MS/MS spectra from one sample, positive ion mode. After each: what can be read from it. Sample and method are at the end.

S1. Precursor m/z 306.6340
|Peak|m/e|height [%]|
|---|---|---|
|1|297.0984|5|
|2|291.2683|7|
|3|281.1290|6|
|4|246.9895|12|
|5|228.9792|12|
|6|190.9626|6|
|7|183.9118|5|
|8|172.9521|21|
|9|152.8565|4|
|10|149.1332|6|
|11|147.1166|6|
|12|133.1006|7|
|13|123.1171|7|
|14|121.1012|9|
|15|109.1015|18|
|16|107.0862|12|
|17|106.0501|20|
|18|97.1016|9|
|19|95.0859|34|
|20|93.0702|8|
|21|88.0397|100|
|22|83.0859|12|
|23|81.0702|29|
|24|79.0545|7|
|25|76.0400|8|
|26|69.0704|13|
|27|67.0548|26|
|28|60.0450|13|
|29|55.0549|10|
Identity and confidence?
By mass alone: 106.0501 C3H8NO3+, 97.1016 C7H13+, 95.0859 C7H11+, 93.0702 C7H9+, 88.0397 C3H6NO2+, 83.0859 C6H11+, 81.0702 C6H9+, 79.0545 C6H7+, 76.0400 C2H6NO2+, 69.0704 C5H9+, 67.0548 C5H7+, 60.0450 C2H6NO+, 55.0549 C4H7+. RT = 23.8 min

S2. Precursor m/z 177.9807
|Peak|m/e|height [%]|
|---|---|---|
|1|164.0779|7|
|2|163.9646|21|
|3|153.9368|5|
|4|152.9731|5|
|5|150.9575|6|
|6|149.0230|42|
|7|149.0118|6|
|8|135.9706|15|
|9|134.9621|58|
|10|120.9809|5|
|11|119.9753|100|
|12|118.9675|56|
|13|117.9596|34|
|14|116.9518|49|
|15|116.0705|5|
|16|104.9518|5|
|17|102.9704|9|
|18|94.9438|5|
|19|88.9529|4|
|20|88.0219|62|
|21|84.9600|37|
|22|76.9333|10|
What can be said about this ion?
Reads as inorganic or metal-containing ion. RT = 23.8 min

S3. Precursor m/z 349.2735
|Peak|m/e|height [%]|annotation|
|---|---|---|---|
|1|349.2737|41|precursor|
|2|318.2511|17||
|3|317.2476|100|C21H33O2+|
|4|233.1530|5||
|5|221.2264|15|C16H29+|
|6|219.1378|5|C14H19O2+|
|7|191.1067|16|C12H15O2+|
|8|179.1428|5|C12H19O+|
|9|151.1481|8|C11H19+|
|10|145.1009|5|C11H13+|
|11|137.1326|10|C10H17+|
|12|123.1170|10|C9H15+|
|13|111.1170|6|C8H15+|
|14|109.1014|12|C8H13+|
|15|97.1015|16|C7H13+|
|16|95.0859|63|C7H11+|
|17|83.0860|9|C6H11+|
|18|81.0704|7|C6H9+|
|19|69.0704|6|C5H9+|
|20|57.0706|5|C4H9+|
What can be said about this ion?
Ion C22H37O3+, likely [M+H]+ of C22H36O3; structure open. RT = 23.8 min.
Candidates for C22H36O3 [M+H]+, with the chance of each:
COC12CCC3(C)C(CCC3C(C)CCC(C)C(C)C)C1=CC(=O)O2 (in silico) (0.14)
not listed (0.86)

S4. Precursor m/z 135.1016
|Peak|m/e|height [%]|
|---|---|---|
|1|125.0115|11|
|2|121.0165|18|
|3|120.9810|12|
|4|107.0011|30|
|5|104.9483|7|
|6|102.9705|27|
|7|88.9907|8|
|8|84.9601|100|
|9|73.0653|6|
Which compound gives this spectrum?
Ion C6H15O3+, likely [M+H]+ of C6H14O3; structure open. Much of the strong signal is not assigned to this ion. RT = 23.9 min

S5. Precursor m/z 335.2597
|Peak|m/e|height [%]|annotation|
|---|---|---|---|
|1|187.1062|25||
|2|178.1008|100||
|3|175.1485|5|C13H19+|
|4|171.0929|7||
|5|161.1326|8|C12H17+|
|6|159.1169|6|C12H15+|
|7|147.1171|10|C11H15+|
|8|145.1012|8|C11H13+|
|9|135.1168|8|C10H15+|
|10|133.1014|15|C10H13+|
|11|131.0856|9|C10H11+|
|12|121.1013|16|C9H13+|
|13|119.0858|17|C9H11+|
|14|117.0701|5|C9H9+|
|15|109.1016|11|C8H13+|
|16|107.0859|13|C8H11+|
|17|105.0701|13|C8H9+|
|18|95.0859|16|C7H11+|
|19|93.0702|18|C7H9+|
|20|91.0546|19|C7H7+|
|21|81.0703|22|C6H9+|
|22|79.0547|11|C6H7+|
|23|70.9811|5||
|24|69.0705|4|C5H9+|
|25|67.0548|18|C5H7+|
|26|55.0549|4|C4H7+|
Identity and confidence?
Ion formula probably C21H35O3+. The call may need more than this one scan. RT = 24.0 min

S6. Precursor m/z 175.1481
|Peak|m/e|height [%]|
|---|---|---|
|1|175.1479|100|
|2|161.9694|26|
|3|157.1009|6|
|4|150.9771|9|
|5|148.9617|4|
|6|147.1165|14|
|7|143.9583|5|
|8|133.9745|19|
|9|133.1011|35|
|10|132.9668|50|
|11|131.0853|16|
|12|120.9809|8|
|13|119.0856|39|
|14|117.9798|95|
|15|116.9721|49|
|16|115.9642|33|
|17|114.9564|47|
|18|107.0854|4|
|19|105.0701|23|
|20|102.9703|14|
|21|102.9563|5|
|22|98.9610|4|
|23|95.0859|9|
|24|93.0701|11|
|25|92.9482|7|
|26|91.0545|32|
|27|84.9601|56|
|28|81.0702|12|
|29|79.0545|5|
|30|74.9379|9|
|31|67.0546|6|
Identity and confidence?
Ion formula probably C13H19+. Much of the strong signal is not assigned to this ion. RT = 24.0 min

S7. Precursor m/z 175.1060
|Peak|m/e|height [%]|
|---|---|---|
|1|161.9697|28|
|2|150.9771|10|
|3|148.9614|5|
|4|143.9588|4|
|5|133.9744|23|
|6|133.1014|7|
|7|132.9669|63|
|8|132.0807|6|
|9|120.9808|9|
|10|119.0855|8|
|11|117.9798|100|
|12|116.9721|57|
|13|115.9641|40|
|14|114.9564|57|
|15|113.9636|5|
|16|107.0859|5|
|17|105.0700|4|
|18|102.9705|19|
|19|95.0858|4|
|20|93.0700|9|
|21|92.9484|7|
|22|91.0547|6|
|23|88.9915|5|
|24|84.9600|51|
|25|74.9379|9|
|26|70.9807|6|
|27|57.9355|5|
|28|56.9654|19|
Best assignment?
No confident match or formula. RT = 24.1 min

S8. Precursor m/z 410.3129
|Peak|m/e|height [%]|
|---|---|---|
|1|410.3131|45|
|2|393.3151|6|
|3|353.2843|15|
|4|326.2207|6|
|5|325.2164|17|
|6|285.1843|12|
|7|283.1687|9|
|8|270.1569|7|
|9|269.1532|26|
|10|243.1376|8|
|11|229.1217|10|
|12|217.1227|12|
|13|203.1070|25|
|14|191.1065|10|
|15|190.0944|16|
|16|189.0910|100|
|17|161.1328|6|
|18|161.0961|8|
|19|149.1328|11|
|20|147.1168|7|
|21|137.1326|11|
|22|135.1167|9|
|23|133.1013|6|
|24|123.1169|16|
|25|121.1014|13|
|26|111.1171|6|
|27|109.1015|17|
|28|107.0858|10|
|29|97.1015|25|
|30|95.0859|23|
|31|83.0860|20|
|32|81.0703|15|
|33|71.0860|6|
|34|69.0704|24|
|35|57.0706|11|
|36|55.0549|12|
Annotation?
Ion formula probably C28H41O2+. The selected precursor is its M+1 isotope peak. RT = 24.2 min

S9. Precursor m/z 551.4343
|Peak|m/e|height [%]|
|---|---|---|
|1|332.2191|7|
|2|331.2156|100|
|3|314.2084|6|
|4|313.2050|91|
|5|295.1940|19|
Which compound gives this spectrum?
Ranked ion formulas (unconfirmed): C32H60N2O3P+ (score 0.77, explains 77%). Top candidate: [M+H]+ of C32H59N2O3P. RT = 24.2 min

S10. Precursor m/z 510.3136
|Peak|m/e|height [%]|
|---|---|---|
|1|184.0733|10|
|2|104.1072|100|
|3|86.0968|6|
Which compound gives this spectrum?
By mass alone: 104.1072 C5H14NO+, 86.0968 C5H12N+. RT = 24.3 min

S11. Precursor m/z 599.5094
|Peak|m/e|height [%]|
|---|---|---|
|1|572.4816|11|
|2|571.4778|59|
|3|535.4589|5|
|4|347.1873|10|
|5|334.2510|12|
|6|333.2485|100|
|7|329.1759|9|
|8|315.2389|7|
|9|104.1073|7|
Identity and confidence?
Mass differences fit C2H4 to 571.4778. By mass alone: 104.1073 C5H14NO+. RT = 24.3 min

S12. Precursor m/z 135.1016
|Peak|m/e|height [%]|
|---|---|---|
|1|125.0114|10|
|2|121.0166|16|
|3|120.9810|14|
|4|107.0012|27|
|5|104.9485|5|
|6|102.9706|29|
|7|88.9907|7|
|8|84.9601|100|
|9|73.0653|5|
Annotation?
Ion C6H15O3+, likely [M+H]+ of C6H14O3; structure open. Much of the strong signal is not assigned to this ion. RT = 24.4 min

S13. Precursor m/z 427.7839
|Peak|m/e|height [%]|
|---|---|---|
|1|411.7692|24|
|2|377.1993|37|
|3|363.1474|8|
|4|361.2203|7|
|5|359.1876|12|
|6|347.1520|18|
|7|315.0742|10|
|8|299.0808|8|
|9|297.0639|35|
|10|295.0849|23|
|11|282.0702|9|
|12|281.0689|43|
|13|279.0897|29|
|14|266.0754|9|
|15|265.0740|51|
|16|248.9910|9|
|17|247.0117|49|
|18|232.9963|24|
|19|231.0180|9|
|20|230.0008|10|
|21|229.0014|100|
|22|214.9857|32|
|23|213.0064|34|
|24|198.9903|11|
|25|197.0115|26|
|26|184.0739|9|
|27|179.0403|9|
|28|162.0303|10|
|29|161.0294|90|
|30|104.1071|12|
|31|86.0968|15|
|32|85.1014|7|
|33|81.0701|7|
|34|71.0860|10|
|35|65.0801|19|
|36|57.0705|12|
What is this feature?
By mass alone: 104.1071 C5H14NO+, 86.0968 C5H12N+, 85.1014 C6H13+, 81.0701 C6H9+, 71.0860 C5H11+, 57.0705 C4H9+. RT = 24.5 min

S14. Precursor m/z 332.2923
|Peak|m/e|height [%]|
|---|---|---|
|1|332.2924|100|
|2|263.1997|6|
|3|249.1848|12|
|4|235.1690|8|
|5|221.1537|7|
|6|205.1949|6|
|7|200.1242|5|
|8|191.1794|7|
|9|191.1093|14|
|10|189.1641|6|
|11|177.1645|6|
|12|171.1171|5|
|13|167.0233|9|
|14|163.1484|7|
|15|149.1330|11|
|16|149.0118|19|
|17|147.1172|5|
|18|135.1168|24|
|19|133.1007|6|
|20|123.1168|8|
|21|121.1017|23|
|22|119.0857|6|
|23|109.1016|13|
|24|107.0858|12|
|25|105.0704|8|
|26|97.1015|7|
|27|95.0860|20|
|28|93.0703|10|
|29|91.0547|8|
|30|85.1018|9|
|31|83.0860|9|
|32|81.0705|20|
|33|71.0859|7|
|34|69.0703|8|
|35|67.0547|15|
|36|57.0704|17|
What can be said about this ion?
By mass alone: 123.1168 C9H15+, 121.1017 C9H13+, 119.0857 C9H11+, 109.1016 C8H13+, 107.0858 C8H11+, 105.0704 C8H9+, 97.1015 C7H13+, 95.0860 C7H11+, 93.0703 C7H9+, 91.0547 C7H7+, 85.1018 C6H13+, 83.0860 C6H11+, 81.0705 C6H9+, 71.0859 C5H11+, 69.0703 C5H9+, 67.0547 C5H7+, 57.0704 C4H9+. RT = 24.5 min

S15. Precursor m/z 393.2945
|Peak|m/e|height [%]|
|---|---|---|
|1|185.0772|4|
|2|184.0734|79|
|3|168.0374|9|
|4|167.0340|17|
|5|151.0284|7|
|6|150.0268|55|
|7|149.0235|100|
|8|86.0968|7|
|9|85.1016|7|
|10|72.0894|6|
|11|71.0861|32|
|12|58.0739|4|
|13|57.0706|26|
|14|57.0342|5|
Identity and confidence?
By mass alone: 86.0968 C5H12N+, 85.1016 C6H13+, 71.0861 C5H11+, 57.0706 C4H9+. RT = 24.5 min

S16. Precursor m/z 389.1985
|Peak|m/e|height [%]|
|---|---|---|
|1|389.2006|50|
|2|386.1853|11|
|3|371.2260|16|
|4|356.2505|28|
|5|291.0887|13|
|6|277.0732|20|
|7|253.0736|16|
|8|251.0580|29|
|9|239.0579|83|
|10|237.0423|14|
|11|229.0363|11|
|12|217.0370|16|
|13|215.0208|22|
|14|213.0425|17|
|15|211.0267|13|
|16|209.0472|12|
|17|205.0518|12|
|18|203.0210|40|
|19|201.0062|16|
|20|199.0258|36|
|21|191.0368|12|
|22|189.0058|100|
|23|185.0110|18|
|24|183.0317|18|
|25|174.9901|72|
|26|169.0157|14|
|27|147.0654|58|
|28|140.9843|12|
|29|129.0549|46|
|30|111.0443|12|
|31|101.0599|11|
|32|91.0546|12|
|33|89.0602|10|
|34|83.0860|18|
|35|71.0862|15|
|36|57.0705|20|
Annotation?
Reads as metal adduct ion. RT = 24.6 min

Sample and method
Source: Pavona decussata
Acquired on: ThermoTM Q-ExactiveTM mass spectrometer
Study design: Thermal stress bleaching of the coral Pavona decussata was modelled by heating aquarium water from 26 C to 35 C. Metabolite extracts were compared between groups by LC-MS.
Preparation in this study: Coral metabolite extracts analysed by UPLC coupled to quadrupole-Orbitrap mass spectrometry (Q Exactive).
Sample metadata: material: coral
Title: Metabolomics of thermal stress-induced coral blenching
